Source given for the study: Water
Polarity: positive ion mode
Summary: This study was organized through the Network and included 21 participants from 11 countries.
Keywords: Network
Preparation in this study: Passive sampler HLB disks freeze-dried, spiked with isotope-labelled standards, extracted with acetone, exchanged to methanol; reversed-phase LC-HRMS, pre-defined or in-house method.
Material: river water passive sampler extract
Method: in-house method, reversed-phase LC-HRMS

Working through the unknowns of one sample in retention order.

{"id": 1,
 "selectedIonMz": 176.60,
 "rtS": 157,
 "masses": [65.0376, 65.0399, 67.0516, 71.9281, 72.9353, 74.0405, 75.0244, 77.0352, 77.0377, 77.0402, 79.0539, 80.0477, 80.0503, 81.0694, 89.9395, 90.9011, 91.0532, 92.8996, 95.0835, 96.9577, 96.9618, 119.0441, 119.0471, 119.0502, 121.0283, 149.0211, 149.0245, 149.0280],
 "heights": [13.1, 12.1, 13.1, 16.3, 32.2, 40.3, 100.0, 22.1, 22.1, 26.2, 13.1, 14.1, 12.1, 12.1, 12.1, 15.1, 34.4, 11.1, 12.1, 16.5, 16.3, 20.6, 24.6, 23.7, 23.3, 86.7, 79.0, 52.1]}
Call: Formula: undetermined. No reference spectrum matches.

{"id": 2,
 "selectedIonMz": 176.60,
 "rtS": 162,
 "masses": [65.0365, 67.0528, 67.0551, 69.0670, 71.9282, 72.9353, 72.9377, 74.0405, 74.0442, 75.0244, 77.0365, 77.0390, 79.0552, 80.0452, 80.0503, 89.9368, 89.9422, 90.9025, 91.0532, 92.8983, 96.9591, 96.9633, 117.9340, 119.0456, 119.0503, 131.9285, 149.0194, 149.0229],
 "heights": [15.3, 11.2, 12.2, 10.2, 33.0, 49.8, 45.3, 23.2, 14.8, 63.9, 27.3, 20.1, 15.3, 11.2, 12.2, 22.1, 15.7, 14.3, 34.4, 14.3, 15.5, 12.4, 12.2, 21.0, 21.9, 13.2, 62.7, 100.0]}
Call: Formula: undetermined. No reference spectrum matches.

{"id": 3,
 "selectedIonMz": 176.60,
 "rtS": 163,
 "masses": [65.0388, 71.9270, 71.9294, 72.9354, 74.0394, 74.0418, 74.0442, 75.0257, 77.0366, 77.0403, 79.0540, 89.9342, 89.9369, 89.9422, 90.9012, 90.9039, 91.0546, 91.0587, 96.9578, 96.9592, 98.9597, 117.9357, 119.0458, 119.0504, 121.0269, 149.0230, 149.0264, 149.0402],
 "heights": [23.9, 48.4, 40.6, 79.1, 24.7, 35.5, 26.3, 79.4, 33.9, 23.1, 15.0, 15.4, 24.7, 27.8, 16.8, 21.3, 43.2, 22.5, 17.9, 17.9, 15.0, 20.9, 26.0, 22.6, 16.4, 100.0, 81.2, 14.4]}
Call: Formula: undetermined. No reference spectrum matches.

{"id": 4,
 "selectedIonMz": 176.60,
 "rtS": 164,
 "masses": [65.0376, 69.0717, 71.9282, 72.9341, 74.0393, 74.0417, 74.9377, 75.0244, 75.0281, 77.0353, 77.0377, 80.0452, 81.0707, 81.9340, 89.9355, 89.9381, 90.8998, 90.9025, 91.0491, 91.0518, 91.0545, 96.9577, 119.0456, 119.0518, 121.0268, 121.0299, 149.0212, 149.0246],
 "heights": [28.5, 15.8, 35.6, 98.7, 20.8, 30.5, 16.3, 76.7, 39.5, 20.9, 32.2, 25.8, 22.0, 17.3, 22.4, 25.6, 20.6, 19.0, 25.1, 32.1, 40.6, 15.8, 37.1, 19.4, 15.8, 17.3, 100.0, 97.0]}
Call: Formula: undetermined. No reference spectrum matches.

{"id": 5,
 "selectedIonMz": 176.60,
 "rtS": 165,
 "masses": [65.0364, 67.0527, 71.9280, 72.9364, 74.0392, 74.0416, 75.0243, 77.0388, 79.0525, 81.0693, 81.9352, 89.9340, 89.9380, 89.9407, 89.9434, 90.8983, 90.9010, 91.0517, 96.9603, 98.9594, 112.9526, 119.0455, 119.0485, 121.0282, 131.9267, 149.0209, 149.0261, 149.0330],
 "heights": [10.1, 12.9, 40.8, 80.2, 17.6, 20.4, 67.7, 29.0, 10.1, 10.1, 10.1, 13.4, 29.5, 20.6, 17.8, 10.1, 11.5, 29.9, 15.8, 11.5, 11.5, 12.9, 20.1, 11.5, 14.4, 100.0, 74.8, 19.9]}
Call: Formula: undetermined. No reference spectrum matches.

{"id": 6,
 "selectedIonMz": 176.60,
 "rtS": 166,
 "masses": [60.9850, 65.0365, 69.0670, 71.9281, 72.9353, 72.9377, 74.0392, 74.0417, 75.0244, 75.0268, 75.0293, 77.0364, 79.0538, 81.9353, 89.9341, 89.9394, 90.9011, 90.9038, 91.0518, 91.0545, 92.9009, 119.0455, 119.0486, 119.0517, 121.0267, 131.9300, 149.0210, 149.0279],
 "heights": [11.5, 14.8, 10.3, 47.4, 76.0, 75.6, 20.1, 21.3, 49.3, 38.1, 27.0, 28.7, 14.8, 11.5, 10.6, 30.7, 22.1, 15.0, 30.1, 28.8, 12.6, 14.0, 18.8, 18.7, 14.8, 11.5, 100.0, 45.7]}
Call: Formula: undetermined. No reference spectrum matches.

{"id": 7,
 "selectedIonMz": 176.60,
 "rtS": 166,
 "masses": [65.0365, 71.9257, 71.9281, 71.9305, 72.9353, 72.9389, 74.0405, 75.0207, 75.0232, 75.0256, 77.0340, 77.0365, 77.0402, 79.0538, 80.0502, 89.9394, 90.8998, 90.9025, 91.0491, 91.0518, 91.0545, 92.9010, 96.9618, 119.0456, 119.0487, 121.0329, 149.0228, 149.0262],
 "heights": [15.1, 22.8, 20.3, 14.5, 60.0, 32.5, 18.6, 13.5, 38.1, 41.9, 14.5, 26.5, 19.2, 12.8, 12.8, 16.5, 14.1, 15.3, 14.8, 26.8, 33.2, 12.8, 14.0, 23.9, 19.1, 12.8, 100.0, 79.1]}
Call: Formula: undetermined. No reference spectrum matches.

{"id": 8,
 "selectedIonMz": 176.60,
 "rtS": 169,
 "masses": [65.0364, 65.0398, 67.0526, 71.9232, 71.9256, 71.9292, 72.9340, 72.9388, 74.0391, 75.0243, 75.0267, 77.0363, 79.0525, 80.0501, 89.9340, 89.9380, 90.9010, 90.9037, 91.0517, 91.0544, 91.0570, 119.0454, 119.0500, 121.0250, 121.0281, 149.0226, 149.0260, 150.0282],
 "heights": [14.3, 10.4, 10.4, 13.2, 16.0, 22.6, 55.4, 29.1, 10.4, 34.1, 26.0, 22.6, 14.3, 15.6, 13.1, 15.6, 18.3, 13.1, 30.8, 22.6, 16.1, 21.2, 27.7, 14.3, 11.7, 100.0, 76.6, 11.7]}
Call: Formula: undetermined. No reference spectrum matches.

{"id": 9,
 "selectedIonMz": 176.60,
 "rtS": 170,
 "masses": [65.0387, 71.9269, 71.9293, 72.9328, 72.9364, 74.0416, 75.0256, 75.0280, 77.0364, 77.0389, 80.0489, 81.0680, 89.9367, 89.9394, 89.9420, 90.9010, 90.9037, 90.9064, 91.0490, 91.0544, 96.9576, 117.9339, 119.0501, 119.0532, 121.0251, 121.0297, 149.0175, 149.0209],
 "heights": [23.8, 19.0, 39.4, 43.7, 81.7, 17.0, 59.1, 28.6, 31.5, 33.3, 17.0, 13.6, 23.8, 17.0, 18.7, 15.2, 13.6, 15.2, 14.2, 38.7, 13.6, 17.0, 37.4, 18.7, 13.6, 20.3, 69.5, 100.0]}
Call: Formula: undetermined. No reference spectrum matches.

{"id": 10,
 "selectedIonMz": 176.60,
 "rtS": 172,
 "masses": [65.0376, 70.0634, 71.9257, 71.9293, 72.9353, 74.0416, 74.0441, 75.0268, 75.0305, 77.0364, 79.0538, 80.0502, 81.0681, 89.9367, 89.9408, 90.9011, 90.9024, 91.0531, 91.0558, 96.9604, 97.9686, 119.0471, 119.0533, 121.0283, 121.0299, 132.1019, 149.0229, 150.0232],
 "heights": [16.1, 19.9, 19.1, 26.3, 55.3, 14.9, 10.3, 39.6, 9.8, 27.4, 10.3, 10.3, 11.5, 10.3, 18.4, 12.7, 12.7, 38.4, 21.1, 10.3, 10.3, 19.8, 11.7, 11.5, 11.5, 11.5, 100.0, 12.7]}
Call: Formula: undetermined. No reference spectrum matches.

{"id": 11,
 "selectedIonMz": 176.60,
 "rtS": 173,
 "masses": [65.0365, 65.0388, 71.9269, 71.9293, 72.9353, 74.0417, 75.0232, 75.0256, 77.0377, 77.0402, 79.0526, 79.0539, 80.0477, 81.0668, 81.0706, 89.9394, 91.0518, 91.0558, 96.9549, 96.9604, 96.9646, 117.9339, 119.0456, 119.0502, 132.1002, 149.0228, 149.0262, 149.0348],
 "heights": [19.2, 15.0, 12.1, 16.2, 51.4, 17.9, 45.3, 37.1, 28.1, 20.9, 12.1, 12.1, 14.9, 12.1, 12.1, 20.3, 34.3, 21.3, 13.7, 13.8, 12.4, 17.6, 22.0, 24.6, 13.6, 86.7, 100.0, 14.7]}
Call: Formula: undetermined. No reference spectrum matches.

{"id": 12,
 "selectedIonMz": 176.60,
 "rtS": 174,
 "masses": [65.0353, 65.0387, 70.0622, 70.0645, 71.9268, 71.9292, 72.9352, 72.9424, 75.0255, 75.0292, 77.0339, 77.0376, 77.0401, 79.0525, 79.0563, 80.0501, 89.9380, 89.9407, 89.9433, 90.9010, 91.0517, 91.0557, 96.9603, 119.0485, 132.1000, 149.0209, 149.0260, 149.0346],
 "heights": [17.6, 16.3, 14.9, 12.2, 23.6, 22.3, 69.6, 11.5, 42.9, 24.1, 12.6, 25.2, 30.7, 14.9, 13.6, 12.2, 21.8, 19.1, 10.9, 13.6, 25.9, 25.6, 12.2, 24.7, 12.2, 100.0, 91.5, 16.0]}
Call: Formula: undetermined. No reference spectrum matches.

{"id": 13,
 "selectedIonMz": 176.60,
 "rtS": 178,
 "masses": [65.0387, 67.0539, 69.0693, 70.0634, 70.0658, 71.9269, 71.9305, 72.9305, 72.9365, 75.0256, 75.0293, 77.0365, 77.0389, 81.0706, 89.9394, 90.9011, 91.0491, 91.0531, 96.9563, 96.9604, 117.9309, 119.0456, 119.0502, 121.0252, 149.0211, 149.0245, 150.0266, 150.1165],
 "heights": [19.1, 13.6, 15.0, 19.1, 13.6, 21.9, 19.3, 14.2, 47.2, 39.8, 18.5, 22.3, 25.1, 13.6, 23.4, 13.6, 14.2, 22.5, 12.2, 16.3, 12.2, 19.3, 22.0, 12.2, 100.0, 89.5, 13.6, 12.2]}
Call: Formula: undetermined. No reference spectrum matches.

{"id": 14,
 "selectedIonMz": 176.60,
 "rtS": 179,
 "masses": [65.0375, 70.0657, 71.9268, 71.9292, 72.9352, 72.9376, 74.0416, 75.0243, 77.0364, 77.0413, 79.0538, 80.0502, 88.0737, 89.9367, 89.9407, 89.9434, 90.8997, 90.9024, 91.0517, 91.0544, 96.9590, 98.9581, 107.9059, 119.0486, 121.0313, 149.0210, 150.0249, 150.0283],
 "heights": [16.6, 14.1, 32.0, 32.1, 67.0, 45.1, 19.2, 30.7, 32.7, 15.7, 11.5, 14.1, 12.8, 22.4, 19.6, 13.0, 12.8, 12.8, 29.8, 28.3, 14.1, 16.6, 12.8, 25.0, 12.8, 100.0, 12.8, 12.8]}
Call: Formula: undetermined. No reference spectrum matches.

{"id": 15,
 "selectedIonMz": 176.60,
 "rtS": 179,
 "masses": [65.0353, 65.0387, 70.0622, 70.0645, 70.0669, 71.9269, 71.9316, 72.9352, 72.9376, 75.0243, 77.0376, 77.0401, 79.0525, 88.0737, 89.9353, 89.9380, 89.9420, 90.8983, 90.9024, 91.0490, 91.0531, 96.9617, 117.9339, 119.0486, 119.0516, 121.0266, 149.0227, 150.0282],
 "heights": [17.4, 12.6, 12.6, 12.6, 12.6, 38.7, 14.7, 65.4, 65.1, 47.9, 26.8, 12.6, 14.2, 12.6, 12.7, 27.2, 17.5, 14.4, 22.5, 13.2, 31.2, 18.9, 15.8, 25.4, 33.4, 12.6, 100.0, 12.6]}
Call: Formula: undetermined. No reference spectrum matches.

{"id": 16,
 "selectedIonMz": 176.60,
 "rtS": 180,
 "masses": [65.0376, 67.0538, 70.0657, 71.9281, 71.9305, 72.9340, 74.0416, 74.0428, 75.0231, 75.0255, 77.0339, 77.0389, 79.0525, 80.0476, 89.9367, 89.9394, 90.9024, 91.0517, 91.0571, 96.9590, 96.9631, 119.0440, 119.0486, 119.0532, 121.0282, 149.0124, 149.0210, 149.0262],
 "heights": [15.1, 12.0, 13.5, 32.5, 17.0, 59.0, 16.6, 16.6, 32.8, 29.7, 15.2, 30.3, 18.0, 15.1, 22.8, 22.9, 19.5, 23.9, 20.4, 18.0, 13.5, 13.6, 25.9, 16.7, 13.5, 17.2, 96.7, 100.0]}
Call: Formula: undetermined. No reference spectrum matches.

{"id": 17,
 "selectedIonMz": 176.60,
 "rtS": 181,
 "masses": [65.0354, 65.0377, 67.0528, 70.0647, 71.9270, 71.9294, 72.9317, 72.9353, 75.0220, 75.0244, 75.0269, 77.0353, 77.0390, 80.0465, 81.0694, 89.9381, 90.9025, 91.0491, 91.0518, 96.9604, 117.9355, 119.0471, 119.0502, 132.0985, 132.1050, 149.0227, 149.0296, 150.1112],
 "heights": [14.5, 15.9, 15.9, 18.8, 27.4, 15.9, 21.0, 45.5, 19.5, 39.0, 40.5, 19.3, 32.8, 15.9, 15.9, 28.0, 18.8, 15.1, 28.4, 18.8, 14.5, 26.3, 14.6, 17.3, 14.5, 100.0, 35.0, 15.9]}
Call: Formula: undetermined. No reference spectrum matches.

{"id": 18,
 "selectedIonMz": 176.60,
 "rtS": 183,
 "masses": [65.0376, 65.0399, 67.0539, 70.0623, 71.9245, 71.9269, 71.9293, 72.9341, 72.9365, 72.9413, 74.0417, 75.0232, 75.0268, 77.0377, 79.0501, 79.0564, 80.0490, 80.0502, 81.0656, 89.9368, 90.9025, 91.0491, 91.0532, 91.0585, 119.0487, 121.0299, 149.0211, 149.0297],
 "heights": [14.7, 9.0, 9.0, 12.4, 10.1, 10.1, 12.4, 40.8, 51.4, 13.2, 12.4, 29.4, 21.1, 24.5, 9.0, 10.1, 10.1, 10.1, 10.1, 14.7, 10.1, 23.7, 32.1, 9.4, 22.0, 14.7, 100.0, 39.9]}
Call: Formula: undetermined. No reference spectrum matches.

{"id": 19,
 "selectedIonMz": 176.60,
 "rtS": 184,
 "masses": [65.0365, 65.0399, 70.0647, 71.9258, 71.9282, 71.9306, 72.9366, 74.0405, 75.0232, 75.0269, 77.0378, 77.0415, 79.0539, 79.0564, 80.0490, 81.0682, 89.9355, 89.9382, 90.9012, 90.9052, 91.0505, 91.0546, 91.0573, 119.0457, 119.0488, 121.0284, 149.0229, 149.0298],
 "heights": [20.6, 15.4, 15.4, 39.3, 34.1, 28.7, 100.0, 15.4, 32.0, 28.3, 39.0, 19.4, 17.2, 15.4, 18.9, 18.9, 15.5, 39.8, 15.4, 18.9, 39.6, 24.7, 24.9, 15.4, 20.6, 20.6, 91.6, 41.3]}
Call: Formula: undetermined. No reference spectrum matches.
